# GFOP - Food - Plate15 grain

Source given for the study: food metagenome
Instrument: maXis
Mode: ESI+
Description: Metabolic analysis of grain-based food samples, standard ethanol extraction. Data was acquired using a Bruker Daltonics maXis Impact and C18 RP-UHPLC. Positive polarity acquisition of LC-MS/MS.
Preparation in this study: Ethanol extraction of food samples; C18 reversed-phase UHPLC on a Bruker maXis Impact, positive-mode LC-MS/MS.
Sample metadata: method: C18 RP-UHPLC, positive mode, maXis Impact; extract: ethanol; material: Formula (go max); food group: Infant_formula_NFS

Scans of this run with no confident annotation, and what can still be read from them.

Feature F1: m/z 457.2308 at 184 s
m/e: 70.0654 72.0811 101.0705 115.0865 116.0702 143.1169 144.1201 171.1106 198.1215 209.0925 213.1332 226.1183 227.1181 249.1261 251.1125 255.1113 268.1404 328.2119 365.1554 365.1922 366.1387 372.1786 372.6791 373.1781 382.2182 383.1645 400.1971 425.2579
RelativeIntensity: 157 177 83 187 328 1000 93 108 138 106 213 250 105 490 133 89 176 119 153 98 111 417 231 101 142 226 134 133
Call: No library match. No confident formula. Small ions: 116.0702 C5H10NO2+, 115.0865 C5H11N2O+, 101.0705 C4H9N2O+, 72.0811 C4H10N+, 70.0654 C4H8N+. Possible markers: 70.0654 (proline immonium).

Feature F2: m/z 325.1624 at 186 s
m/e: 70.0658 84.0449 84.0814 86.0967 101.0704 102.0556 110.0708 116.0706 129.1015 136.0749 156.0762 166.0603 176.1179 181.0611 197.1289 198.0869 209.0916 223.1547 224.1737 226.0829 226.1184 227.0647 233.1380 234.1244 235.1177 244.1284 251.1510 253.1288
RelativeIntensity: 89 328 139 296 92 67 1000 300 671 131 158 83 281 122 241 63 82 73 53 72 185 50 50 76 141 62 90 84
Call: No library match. Ranked ion formulas (unconfirmed): C13H21N6O4+ (score 0.16, explains 100%). Small ions: 156.0762 C6H10N3O2+, 116.0706 C5H10NO2+, 110.0708 C5H8N3+, 102.0556 C4H8NO2+, 101.0704 C4H9N2O+, 86.0967 C5H12N+, 84.0814 C5H10N+, 84.0449 C4H6NO+, 70.0658 C4H8N+. Possible markers: 110.0708 (histidine immonium), 86.0967 (leucine or isoleucine immonium), 84.0449 (glutamate or glutamine fragment).

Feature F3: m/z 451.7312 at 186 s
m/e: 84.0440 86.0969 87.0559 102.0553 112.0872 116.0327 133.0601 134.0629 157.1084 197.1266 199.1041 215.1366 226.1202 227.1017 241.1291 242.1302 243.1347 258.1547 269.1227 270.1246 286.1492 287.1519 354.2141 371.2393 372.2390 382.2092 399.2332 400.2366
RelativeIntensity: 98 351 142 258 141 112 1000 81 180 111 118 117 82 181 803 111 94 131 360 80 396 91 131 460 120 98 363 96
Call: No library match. No confident formula. Small ions: 102.0553 C4H8NO2+, 87.0559 C3H7N2O+, 86.0969 C5H12N+, 84.0440 C4H6NO+. Possible markers: 86.0969 (leucine or isoleucine immonium).

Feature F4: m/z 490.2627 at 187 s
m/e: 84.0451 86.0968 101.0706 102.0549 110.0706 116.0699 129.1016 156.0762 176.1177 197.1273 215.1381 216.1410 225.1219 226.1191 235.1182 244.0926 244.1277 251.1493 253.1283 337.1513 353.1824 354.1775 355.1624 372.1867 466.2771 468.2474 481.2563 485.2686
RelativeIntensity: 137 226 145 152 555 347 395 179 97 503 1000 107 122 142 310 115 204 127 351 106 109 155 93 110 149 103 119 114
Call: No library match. No confident formula. Small ions: 156.0762 C6H10N3O2+, 116.0699 C5H10NO2+, 110.0706 C5H8N3+, 102.0549 C4H8NO2+, 101.0706 C4H9N2O+, 86.0968 C5H12N+, 84.0451 C4H6NO+. Possible markers: 110.0706 (histidine immonium), 86.0968 (leucine or isoleucine immonium).

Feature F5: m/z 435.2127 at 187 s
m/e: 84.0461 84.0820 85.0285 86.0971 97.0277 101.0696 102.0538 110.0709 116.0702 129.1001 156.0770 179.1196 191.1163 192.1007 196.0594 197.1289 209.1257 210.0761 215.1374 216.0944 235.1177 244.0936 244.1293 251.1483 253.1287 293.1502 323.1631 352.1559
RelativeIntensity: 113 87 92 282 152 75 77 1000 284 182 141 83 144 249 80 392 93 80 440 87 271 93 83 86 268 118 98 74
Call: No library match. No confident formula. Small ions: 116.0702 C5H10NO2+, 110.0709 C5H8N3+, 86.0971 C5H12N+, 85.0285 C4H5O2+. Possible markers: 110.0709 (histidine immonium), 86.0971 (leucine or isoleucine immonium).

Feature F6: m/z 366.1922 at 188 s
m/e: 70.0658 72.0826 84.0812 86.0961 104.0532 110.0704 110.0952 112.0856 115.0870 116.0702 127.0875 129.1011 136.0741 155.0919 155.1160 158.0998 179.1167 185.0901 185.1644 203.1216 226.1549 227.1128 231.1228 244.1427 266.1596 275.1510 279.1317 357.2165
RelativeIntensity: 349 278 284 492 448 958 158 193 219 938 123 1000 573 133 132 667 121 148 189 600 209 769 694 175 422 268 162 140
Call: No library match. No confident formula. Small ions: 155.0919 C6H11N4O+, 116.0702 C5H10NO2+, 115.0870 C5H11N2O+, 110.0704 C5H8N3+, 86.0961 C5H12N+, 84.0812 C5H10N+, 70.0658 C4H8N+. Possible markers: 110.0704 (histidine immonium), 86.0961 (leucine or isoleucine immonium), 84.0812 (lysine or pipecolate immonium).

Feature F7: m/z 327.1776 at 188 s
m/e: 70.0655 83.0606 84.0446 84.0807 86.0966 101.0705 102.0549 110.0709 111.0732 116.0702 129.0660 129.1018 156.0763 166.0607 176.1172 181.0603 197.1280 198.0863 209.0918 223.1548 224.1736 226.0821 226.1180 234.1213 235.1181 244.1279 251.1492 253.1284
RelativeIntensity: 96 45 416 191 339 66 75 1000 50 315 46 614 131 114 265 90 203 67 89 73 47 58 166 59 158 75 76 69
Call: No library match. Ranked ion formulas (unconfirmed): C13H23N6O4+ (score 0.24, explains 100%). Small ions: 156.0763 C6H10N3O2+, 116.0702 C5H10NO2+, 110.0709 C5H8N3+, 102.0549 C4H8NO2+, 101.0705 C4H9N2O+, 86.0966 C5H12N+, 84.0807 C5H10N+, 84.0446 C4H6NO+, 70.0655 C4H8N+. Possible markers: 110.0709 (histidine immonium), 86.0966 (leucine or isoleucine immonium), 84.0807 (lysine or pipecolate immonium).

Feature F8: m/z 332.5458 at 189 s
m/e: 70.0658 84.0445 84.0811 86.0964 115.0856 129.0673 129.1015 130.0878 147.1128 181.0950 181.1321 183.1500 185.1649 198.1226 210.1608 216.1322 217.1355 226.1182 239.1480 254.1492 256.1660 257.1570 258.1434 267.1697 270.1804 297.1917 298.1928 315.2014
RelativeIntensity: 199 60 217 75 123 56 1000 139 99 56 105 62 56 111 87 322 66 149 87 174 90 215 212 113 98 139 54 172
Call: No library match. No confident formula. Small ions: 86.0964 C5H12N+, 84.0811 C5H10N+, 84.0445 C4H6NO+, 70.0658 C4H8N+. Possible markers: 84.0811 (lysine or pipecolate immonium), 70.0658 (proline immonium).

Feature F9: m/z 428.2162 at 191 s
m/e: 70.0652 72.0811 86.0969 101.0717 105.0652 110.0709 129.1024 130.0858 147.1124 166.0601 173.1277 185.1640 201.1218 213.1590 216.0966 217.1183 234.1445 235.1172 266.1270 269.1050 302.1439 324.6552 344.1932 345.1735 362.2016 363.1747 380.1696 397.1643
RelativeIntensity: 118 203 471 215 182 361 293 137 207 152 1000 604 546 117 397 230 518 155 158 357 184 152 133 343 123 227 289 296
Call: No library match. No confident formula. Small ions: 147.1124 C6H15N2O2+, 129.1024 C6H13N2O+, 110.0709 C5H8N3+, 105.0652 C3H9N2O2+, 101.0717 C4H9N2O+, 86.0969 C5H12N+, 72.0811 C4H10N+, 70.0652 C4H8N+. Possible markers: 110.0709 (histidine immonium), 86.0969 (leucine or isoleucine immonium).

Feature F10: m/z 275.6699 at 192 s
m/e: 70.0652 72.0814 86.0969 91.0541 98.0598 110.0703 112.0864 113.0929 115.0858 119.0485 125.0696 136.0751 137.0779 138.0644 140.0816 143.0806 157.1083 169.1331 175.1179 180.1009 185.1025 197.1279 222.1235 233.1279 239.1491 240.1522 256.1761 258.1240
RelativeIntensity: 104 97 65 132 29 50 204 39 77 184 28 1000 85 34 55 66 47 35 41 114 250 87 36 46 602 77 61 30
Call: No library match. No confident formula. Small ions: 72.0814 C4H10N+, 70.0652 C4H8N+.

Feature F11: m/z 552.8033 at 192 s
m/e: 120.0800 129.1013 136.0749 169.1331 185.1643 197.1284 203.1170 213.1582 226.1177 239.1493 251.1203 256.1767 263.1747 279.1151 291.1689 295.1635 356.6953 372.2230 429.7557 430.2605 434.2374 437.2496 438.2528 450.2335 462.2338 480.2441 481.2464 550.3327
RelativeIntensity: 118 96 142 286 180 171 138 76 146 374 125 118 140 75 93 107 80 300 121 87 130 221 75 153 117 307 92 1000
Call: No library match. No confident formula.

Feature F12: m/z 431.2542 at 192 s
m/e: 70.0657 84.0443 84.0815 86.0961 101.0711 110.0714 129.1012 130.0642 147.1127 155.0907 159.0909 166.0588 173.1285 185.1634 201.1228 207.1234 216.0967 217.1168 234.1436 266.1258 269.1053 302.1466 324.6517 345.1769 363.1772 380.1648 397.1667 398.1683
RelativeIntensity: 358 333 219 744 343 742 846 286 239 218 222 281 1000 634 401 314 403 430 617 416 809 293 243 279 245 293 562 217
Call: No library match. No confident formula. Small ions: 159.0909 C10H11N2+, 147.1127 C6H15N2O2+, 101.0711 C4H9N2O+, 86.0961 C5H12N+, 84.0815 C5H10N+, 84.0443 C4H6NO+, 70.0657 C4H8N+. Possible markers: 159.0909 (tryptophan immonium), 86.0961 (leucine or isoleucine immonium), 84.0815 (lysine or pipecolate immonium).

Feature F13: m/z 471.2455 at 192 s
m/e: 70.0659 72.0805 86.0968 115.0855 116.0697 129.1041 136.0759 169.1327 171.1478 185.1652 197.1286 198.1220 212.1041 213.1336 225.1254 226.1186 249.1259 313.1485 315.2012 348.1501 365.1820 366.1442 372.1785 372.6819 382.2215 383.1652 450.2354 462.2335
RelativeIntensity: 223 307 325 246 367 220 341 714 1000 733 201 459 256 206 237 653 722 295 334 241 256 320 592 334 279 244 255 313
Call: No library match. No confident formula. Small ions: 136.0759 C8H10NO+, 116.0697 C5H10NO2+, 86.0968 C5H12N+, 72.0805 C4H10N+, 70.0659 C4H8N+. Possible markers: 136.0759 (tyrosine immonium), 86.0968 (leucine or isoleucine immonium), 70.0659 (proline immonium).

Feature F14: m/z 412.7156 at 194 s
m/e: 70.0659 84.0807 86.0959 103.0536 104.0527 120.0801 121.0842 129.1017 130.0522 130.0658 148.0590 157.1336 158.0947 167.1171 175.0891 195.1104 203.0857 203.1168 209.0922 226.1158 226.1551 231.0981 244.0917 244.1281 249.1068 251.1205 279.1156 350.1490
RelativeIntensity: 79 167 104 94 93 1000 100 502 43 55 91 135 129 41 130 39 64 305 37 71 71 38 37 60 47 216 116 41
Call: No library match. No confident formula. Small ions: 157.1336 C8H17N2O+, 130.0658 C9H8N+, 103.0536 C8H7+, 86.0959 C5H12N+, 84.0807 C5H10N+, 70.0659 C4H8N+. Possible markers: 84.0807 (lysine or pipecolate immonium).

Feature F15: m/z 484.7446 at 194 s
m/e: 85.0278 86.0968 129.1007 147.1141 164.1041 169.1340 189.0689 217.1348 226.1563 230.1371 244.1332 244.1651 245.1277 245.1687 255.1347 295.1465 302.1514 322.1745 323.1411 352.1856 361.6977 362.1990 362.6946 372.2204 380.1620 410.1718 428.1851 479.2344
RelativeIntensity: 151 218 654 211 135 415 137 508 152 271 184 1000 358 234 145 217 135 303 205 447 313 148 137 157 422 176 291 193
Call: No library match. No confident formula. Small ions: 169.1340 C9H17N2O+, 86.0968 C5H12N+, 85.0278 C4H5O2+. Possible markers: 86.0968 (leucine or isoleucine immonium).

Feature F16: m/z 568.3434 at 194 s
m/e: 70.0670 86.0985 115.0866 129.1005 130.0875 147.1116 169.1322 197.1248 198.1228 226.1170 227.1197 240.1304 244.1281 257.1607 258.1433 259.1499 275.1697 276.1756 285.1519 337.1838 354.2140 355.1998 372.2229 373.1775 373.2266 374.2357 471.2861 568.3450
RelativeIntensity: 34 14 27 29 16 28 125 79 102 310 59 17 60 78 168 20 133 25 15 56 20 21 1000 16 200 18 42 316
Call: Likely CC(C)C(NC(=O)C1CCCN1)C(=O)N1CCCC1C(=O)NC(CCC(N)=O)C(=O)NC(CCCCN)C(=O)O or a close isomer (C26H45N7O7, [M+H]+). Likely class: Polypeptides. Estimated probability 0.74.
Peaks: 568.3450: C26H46N7O7+ precursor; 372.2229: C16H30N5O5+; 337.1838: C11H25N6O6+; 258.1433: C9H18N6O3+•; 257.1607: C11H21N4O3+; 244.1281: C10H18N3O4+; 198.1228: C9H16N3O2+; 197.1248: C5H17N4O4+
Structure candidates for C26H45N7O7 [M+H]+, most likely first: CC(C)C(NC(=O)C1CCCN1)C(=O)N1CCCC1C(=O)NC(CCC(N)=O)C(=O)NC(CCCCN)C(=O)O (74%); none of these (26%)

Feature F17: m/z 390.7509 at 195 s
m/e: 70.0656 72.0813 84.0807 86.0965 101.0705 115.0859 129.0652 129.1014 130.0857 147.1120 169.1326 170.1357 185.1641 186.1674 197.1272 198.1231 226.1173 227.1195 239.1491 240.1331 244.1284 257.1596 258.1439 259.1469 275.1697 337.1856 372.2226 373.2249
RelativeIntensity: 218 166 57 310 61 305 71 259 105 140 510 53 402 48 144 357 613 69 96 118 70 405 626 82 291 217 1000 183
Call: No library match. No confident formula. Small ions: 147.1120 C6H15N2O2+, 129.0652 C5H9N2O2+, 115.0859 C5H11N2O+, 101.0705 C4H9N2O+, 86.0965 C5H12N+, 84.0807 C5H10N+, 72.0813 C4H10N+, 70.0656 C4H8N+. Possible markers: 86.0965 (leucine or isoleucine immonium), 70.0656 (proline immonium).

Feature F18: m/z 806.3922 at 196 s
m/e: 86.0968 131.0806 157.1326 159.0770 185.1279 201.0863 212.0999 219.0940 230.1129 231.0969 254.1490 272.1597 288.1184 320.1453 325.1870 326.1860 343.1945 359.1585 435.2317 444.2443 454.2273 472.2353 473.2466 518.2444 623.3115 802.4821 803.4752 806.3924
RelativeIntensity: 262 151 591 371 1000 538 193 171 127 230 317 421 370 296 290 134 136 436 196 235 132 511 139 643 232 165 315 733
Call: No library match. No confident formula. Small ions: 86.0968 C5H12N+. Possible markers: 86.0968 (leucine or isoleucine immonium).

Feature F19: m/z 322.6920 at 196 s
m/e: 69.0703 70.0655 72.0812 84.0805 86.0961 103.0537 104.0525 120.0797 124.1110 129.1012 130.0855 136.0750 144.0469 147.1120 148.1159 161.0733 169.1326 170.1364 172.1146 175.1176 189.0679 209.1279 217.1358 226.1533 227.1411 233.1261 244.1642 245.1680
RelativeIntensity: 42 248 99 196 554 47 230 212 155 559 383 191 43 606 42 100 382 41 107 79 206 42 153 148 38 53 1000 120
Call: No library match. No confident formula. Small ions: 86.0961 C5H12N+, 84.0805 C5H10N+, 72.0812 C4H10N+, 70.0655 C4H8N+. Possible markers: 86.0961 (leucine or isoleucine immonium), 84.0805 (lysine or pipecolate immonium), 70.0655 (proline immonium).
